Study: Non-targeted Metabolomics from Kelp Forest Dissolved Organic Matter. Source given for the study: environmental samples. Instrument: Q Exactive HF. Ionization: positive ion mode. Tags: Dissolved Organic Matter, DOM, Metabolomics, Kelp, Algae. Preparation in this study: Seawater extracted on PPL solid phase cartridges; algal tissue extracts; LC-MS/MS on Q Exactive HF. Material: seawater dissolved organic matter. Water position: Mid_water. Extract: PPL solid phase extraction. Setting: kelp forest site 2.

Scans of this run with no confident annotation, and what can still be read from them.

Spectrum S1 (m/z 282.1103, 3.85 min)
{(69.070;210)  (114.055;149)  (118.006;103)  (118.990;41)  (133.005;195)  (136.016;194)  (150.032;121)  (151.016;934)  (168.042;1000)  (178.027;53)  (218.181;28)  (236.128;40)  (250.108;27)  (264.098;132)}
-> Probably not a sample metabolite as such: calcium adduct ion, CaC8H22N2O6+. (p = 0.60)

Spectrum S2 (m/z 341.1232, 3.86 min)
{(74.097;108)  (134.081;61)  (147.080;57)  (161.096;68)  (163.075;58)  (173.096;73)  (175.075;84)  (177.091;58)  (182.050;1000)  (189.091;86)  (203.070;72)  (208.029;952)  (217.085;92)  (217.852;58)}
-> C16H21O8+; most likely C16H20O8 as [M+H]+. No structure assigned. Much of the strong signal is not assigned to this ion.

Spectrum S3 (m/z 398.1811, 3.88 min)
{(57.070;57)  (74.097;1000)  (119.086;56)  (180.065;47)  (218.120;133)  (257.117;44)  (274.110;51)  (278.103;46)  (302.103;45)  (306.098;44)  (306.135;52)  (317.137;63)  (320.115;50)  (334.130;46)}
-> Ion formula probably C19H28NO8+. (p = 0.57).
Peak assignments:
- 57.070 = C4H9+
- 74.097 = C4H12N+
- 119.086 = C9H11+
- 180.065 = C9H10NO3+
- 278.103 = C14H16NO5+
- 302.103 = C16H16NO5+
- 306.135 = C16H20NO5+
- 334.130 = C17H20NO6+

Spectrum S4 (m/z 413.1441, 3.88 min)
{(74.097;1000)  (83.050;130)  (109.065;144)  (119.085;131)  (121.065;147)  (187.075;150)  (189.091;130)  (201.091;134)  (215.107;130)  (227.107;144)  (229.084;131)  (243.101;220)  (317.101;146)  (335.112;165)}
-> C19H25O10+; most likely C19H24O10 as [M+H]+. No structure assigned. (p = 0.92).
Peak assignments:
- 83.050 = C5H7O+
- 109.065 = C7H9O+
- 119.085 = C9H11+
- 121.065 = C8H9O+
- 187.075 = C12H11O2+
- 189.091 = C12H13O2+
- 201.091 = C13H13O2+
- 215.107 = C14H15O2+
- 227.107 = C15H15O2+

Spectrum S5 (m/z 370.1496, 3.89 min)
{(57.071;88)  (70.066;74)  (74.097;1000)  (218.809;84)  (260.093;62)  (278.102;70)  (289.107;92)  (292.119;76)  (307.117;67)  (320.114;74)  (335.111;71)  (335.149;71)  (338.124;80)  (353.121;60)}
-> Ion formula probably C17H24NO8+. (p = 0.63).
Peak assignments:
- 57.071 = C4H9+
- 260.093 = C14H14NO4+
- 278.102 = C14H16NO5+
- 289.107 = C16H17O5+
- 292.119 = C15H18NO5+
- 320.114 = C16H18NO6+
- 338.124 = C16H20NO7+

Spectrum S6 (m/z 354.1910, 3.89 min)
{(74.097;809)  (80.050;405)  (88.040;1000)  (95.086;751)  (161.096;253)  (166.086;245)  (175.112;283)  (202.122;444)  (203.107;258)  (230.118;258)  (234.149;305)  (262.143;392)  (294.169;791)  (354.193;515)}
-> C18H28NO6+; most likely C18H27NO6 as [M+H]+. No structure assigned. Class: Carboxylic acids and derivatives. (p = 0.87).
Peak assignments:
- 74.097 = C4H12N+
- 80.050 = C5H6N+
- 88.040 = C3H6NO2+
- 95.086 = C7H11+
- 161.096 = C11H13O+
- 166.086 = C9H12NO2+
- 175.112 = C12H15O+
- 202.122 = C13H16NO+
- 203.107 = C13H15O2+
- 354.193 = C18H28NO6+ precursor

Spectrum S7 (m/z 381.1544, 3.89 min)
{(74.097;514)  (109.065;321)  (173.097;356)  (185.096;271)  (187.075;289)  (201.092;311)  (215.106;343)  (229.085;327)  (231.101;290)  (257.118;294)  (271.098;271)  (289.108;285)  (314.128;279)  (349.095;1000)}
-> C19H25O8+; most likely C19H24O8 as [M+H]+. No structure assigned. (p = 0.77).
Candidates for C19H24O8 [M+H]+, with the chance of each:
- 3,15-Diacetyldeoxynivalenol, CC(=O)OCC12C(C=C(C)C(=O)C1O)OC1C(OC(C)=O)CC2(C)C12CO2, p=0.04
- 8-Oxodiacetoxyscirpenol, CC(=O)OCC12CC(=O)C(C)=CC1OC1C(O)C(OC(C)=O)C2(C)C12CO2, p=0.04
- CC(=O)OCC12C(C=C(C)C(=O)C1OC(C)=O)OC1C(O)CC2(C)C12CO2, p=0.03
- other, p=0.89
Peak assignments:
- 109.065 = C7H9O+
- 173.097 = C12H13O+
- 185.096 = C13H13O+
- 187.075 = C12H11O2+
- 201.092 = C13H13O2+
- 257.118 = C16H17O3+
- 271.098 = C16H15O4+
- 289.108 = C16H17O5+

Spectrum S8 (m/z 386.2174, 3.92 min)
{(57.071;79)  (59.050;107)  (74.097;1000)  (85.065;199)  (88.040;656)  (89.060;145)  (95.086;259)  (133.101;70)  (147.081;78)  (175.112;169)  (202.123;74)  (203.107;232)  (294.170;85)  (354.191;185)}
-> C19H32NO7+; most likely C19H31NO7 as [M+H]+. No structure assigned. (p = 0.79).
Peak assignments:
- 57.071 = C4H9+
- 59.050 = C3H7O+
- 74.097 = C4H12N+
- 85.065 = C5H9O+
- 88.040 = C3H6NO2+
- 89.060 = C4H9O2+
- 95.086 = C7H11+
- 133.101 = C10H13+
- 147.081 = C10H11O+
- 175.112 = C12H15O+
- 202.123 = C13H16NO+
- 203.107 = C13H15O2+
- 294.170 = C16H24NO4+
- 354.191 = C18H28NO6+

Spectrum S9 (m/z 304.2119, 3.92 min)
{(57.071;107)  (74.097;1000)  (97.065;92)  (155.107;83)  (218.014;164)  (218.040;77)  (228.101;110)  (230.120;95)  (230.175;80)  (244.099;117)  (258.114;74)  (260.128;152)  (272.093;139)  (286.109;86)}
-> Ion formula probably C15H30NO5+. (p = 0.57).
Peak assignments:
- 57.071 = C4H9+
- 74.097 = C4H12N+
- 97.065 = C6H9O+
- 155.107 = C9H15O2+
- 230.175 = C12H24NO3+

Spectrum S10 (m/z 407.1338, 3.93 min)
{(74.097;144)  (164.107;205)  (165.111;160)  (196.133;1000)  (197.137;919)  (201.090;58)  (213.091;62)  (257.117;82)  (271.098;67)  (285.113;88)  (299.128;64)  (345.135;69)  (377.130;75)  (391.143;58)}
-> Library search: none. No confident formula. By mass alone: 164.107 C10H14NO+, 74.097 C4H12N+.

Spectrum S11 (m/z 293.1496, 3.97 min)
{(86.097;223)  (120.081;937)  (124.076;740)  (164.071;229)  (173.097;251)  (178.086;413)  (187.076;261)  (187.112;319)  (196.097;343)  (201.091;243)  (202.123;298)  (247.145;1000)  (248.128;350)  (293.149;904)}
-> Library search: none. Ranked ion formulas (unconfirmed): C15H21N2O4+ 0.92. The first would be C15H20N2O4 as [M+H]+. If C15H21N2O4+: main product ions: 248.128 C14H18NO3+, 247.145 C14H19N2O2+, 202.123 C13H16NO+, 201.091 C13H13O2+, 196.097 C10H14NO3+, 187.112 C13H15O+, 187.076 C12H11O2+, 178.086 C10H12NO2+, 173.097 C12H13O+, 164.071 C9H10NO2+, 124.076 C7H10NO+, 120.081 C8H10N+, 86.097 C5H12N+. Mass differences fit CH3NO to 248.128, CH2O2 to 247.145.

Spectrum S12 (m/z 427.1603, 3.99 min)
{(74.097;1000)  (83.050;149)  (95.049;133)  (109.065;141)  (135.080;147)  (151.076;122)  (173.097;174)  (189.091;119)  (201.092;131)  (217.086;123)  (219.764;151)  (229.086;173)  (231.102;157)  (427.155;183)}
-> Ion formula probably C20H27O10+. This ion alone may not settle the call. (p = 0.76).
Peak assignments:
- 83.050 = C5H7O+
- 95.049 = C6H7O+
- 109.065 = C7H9O+
- 135.080 = C9H11O+
- 151.076 = C9H11O2+
- 173.097 = C12H13O+
- 189.091 = C12H13O2+
- 201.092 = C13H13O2+
- 217.086 = C13H13O3+
- 229.086 = C14H13O3+
- 231.102 = C14H15O3+

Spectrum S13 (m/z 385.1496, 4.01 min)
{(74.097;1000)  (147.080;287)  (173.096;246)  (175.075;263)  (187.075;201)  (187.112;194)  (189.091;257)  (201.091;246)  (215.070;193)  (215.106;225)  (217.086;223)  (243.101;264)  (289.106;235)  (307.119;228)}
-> Ion formula probably C18H25O9+. (p = 0.54).
Peak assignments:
- 147.080 = C10H11O+
- 173.096 = C12H13O+
- 175.075 = C11H11O2+
- 187.075 = C12H11O2+
- 187.112 = C13H15O+
- 189.091 = C12H13O2+
- 201.091 = C13H13O2+
- 215.106 = C14H15O2+
- 217.086 = C13H13O3+
- 307.119 = C16H19O6+

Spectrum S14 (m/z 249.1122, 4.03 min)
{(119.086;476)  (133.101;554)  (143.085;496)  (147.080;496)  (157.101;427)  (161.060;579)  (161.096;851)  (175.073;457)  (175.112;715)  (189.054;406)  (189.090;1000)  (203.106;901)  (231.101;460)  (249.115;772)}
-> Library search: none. No confident formula. Mass differences fit CH2O2 to 203.106, C2H2O3 to 175.112. By mass alone: 157.101 C12H13+, 147.080 C10H11O+, 133.101 C10H13+, 119.086 C9H11+.

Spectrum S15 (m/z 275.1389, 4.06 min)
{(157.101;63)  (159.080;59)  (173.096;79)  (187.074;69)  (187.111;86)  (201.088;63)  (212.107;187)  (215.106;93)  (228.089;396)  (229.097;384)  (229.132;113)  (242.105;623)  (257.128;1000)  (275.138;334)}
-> C15H19N2O3+; most likely C15H18N2O3 as [M+H]+. No structure assigned. (p = 0.87).
Peak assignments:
- 157.101 = C12H13+
- 159.080 = C11H11O+
- 173.096 = C12H13O+
- 187.111 = C13H15O+
- 212.107 = C14H14NO+
- 242.105 = C14H14N2O2+•
- 257.128 = C15H17N2O2+
- 275.138 = C15H19N2O3+ precursor

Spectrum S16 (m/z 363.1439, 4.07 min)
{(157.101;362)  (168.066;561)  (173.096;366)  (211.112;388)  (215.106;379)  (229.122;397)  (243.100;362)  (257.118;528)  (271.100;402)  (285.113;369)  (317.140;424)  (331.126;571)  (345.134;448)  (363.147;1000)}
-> C19H23O7+; most likely C19H22O7 as [M+H]+. No structure assigned. (p = 0.91).
Candidates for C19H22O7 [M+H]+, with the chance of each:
- Nagilactone C, CC(C)c1oc(=O)cc2c1C(O)C1OC(=O)C3(C)C(O)C4OC4C2(C)C13, p=0.13
- other, p=0.87
Peak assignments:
- 157.101 = C12H13+
- 173.096 = C12H13O+
- 211.112 = C15H15O+
- 215.106 = C14H15O2+
- 257.118 = C16H17O3+
- 285.113 = C17H17O4+
- 317.140 = C18H21O5+
- 345.134 = C19H21O6+
- 363.147 = C19H23O7+ precursor

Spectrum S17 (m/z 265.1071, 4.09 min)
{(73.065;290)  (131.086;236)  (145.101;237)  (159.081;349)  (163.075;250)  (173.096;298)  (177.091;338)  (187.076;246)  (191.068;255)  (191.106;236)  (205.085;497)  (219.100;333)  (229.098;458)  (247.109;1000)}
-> The ion is C14H17O5+. (p = 0.99).
Peak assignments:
- 73.065 = C4H9O+
- 131.086 = C10H11+
- 145.101 = C11H13+
- 159.081 = C11H11O+
- 163.075 = C10H11O2+
- 173.096 = C12H13O+
- 177.091 = C11H13O2+
- 187.076 = C12H11O2+

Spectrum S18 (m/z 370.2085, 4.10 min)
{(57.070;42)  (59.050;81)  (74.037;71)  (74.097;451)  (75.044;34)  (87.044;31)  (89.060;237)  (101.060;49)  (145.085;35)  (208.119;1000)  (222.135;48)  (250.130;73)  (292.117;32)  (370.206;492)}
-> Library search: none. No confident formula. By mass alone: 89.060 C4H9O2+, 74.097 C4H12N+. Commonly read as 89.060 (polyethylene glycol unit), though other structures fit.

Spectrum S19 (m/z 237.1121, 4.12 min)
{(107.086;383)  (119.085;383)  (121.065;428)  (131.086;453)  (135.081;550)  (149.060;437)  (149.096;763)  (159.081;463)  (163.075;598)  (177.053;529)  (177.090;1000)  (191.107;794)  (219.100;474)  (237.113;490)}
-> C13H17O4+; most likely C13H16O4 as [M+H]+. No structure assigned. (p = 0.82).
Peak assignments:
- 107.086 = C8H11+
- 119.085 = C9H11+
- 121.065 = C8H9O+
- 131.086 = C10H11+
- 135.081 = C9H11O+
- 149.060 = C9H9O2+
- 149.096 = C10H13O+
- 159.081 = C11H11O+
- 163.075 = C10H11O2+
- 191.107 = C12H15O2+
- 237.113 = C13H17O4+ precursor

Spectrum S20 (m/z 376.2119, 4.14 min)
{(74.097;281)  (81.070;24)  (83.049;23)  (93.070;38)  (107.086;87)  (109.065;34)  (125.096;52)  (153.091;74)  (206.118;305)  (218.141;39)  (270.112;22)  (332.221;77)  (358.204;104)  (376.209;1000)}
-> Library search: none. No confident formula. By mass alone: 125.096 C8H13O+, 107.086 C8H11+, 93.070 C7H9+, 83.049 C5H7O+, 81.070 C6H9+, 74.097 C4H12N+.

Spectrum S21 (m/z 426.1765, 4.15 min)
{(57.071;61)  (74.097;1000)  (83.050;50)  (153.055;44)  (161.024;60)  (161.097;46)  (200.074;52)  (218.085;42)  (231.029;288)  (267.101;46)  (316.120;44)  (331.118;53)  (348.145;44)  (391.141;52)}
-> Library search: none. No confident formula. By mass alone: 83.050 C5H7O+, 74.097 C4H12N+.

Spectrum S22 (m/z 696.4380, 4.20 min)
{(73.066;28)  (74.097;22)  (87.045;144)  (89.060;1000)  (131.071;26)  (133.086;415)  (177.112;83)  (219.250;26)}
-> Likely HO-PEG15-OH, OCCOCCOCCOCCOCCOCCOCCOCCOCCOCCOCCOCCOCCOCCOCCO (C30H62O16, [M+NH4]+). Class: Organooxygen compounds. (p = 0.89).
Candidates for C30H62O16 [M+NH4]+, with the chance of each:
- HO-PEG15-OH, OCCOCCOCCOCCOCCOCCOCCOCCOCCOCCOCCOCCOCCOCCOCCO, p=0.89
- other, p=0.11
Peak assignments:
- 87.045 = C4H7O2+
- 89.060 = C4H9O2+ (piece *CCOCCO)
- 133.086 = C6H13O3+ (piece *CCOCCOCCO)
- 177.112 = C8H17O4+ (piece *CCOCCOCCOCCO)

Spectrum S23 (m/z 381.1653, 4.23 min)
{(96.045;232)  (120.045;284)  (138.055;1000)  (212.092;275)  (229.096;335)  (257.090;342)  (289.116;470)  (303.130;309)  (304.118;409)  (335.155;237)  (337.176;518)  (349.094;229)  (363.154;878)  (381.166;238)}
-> Probably not a sample metabolite as such: calcium adduct ion, CaC18H31NO3S+. (p = 0.51)

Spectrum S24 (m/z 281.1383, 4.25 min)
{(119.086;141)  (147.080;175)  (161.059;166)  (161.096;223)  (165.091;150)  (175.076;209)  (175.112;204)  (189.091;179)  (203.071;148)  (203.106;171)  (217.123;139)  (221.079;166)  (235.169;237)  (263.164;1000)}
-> C15H21O5+; most likely C15H20O5 as [M+H]+. No structure assigned. (p = 0.81).
Peak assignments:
- 119.086 = C9H11+
- 147.080 = C10H11O+
- 161.059 = C10H9O2+
- 161.096 = C11H13O+
- 165.091 = C10H13O2+
- 175.076 = C11H11O2+
- 175.112 = C12H15O+
- 189.091 = C12H13O2+
- 203.071 = C12H11O3+
- 217.123 = C14H17O2+

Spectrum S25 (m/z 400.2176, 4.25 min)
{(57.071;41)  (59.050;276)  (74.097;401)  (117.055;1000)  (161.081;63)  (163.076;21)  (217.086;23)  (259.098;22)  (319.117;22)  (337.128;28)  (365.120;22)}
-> Ion formula probably C16H34NO10+. (p = 0.78).
Peak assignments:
- 57.071 = C4H9+
- 59.050 = C3H7O+
- 117.055 = C5H9O3+
- 161.081 = C7H13O4+

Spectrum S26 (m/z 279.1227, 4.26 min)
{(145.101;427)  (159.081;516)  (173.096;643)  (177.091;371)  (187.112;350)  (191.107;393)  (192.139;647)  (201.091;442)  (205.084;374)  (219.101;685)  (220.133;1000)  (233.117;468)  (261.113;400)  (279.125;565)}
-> C15H19O5+; most likely C15H18O5 as [M+H]+. No structure assigned. (p = 0.91).
Peak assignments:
- 145.101 = C11H13+
- 159.081 = C11H11O+
- 173.096 = C12H13O+
- 177.091 = C11H13O2+
- 187.112 = C13H15O+
- 191.107 = C12H15O2+
- 201.091 = C13H13O2+
- 261.113 = C15H17O4+
- 279.125 = C15H19O5+ precursor

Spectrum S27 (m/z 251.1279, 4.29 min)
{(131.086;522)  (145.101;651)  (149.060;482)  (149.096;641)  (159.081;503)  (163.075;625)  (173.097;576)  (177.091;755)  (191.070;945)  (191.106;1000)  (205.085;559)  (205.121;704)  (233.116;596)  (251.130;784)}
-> C14H19O4+; most likely C14H18O4 as [M+H]+. No structure assigned. (p = 0.84).
Peak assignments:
- 131.086 = C10H11+
- 145.101 = C11H13+
- 149.060 = C9H9O2+
- 149.096 = C10H13O+
- 159.081 = C11H11O+
- 163.075 = C10H11O2+
- 173.097 = C12H13O+
- 177.091 = C11H13O2+
- 251.130 = C14H19O4+ precursor

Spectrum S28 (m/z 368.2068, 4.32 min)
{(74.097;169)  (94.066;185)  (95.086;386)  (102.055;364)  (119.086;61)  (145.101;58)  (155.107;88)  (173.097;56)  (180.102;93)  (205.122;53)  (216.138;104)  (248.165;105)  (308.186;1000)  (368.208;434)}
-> C19H30NO6+; most likely C19H29NO6 as [M+H]+. No structure assigned. (p = 0.89).
Peak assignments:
- 74.097 = C4H12N+
- 94.066 = C6H8N+
- 95.086 = C7H11+
- 102.055 = C4H8NO2+
- 119.086 = C9H11+
- 145.101 = C11H13+
- 155.107 = C9H15O2+
- 173.097 = C12H13O+
- 180.102 = C10H14NO2+
- 205.122 = C13H17O2+
- 216.138 = C14H18NO+
- 248.165 = C15H22NO2+
- 308.186 = C17H26NO4+
- 368.208 = C19H30NO6+ precursor

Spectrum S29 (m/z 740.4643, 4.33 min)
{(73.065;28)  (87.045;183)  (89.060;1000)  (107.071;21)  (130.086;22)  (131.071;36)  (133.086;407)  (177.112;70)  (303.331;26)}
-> Likely HO-PEG16-OH, OCCOCCOCCOCCOCCOCCOCCOCCOCCOCCOCCOCCOCCOCCOCCOCCO (C32H66O17, [M+NH4]+). Class: Organooxygen compounds. (p = 0.84).
Candidates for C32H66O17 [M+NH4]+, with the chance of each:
- HO-PEG16-OH, OCCOCCOCCOCCOCCOCCOCCOCCOCCOCCOCCOCCOCCOCCOCCOCCO, p=0.84
- other, p=0.16
Peak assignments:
- 87.045 = C4H7O2+
- 89.060 = C4H9O2+ (piece *CCOCCO)
- 133.086 = C6H13O3+ (piece *CCOCCOCCO)
- 177.112 = C8H17O4+ (piece *CCOCCOCCOCCO)
